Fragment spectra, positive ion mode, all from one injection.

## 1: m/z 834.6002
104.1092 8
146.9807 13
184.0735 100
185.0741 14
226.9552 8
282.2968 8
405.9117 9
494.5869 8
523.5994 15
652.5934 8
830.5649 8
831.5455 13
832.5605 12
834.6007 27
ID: C48H85NO8P+; most likely C48H84NO8P as [M+H]+. No structure assigned. RT = 743 s

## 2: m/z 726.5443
109.0959 13
120.9685 13 C2H2O4P+
158.9642 18
265.2384 15
307.2971 14
308.2962 15 C20H38NO+
545.4978 13
589.5557 100 C37H74NaO3+
681.8142 13
683.5062 19
723.0413 15
723.4981 16
724.5277 37
726.5402 58 precursor
ID: A weak lead: PC O-31:1, C39H78NO7P, [M+Na]+. Another ion of the same compound would help confirm this. RT = 749 s

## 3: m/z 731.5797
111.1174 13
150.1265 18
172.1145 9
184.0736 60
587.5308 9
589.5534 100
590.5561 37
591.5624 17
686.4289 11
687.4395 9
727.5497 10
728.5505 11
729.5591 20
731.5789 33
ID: Ion formula probably C41H81NO7P+. The selected precursor is its M+1 isotope peak. RT = 806 s

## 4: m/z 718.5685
136.1101 15 C9H14N+
150.1277 23 C10H16N+
169.1988 19
184.0721 32 C5H15NO4P+
575.5112 25 C34H72O4P+
576.5043 26 C33H71NO4P+
577.5512 64 C38H73O3+
578.5245 31 C33H73NO4P+
578.5334 32
578.5513 28 C37H72NO3+
716.4138 81
716.5335 41
716.7750 16
718.5680 100 precursor
ID: Ion formula probably C40H81NO7P+. This scan alone may not settle the call. RT = 813 s

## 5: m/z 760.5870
146.9808 10
150.1323 12
184.0722 100 C5H15NO4P+
185.0749 7
307.1682 7
327.2238 8
431.3796 7
504.3857 7
728.3062 7
756.5405 19
757.5562 10
758.5756 15
758.7455 10
760.5856 32 precursor
ID: Likely the lipid PC 34:1 (C42H82NO8P, [M+H]+). RT = 815 s

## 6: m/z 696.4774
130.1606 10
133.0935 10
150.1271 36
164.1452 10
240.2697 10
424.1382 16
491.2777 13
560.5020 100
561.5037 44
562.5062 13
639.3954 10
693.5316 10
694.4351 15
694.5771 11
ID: Small ions: 130.1606 C8H20N+. RT = 826 s

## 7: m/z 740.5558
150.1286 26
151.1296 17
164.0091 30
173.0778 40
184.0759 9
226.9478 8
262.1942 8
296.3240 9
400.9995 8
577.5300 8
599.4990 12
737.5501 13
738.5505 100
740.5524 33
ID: Small ions: 150.1286 C10H16N+. RT = 829 s

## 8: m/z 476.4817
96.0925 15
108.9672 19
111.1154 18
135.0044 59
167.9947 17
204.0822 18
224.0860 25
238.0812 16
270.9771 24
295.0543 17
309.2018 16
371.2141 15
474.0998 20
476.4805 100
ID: Small ions: 111.1154 C8H15+. RT = 861 s

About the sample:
Sample origin: Actinomyces sp. XH001
Acquired on: maXis
Run details: material: biofilm extract
Study: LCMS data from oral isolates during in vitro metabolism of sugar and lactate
Keywords: oral bacteria
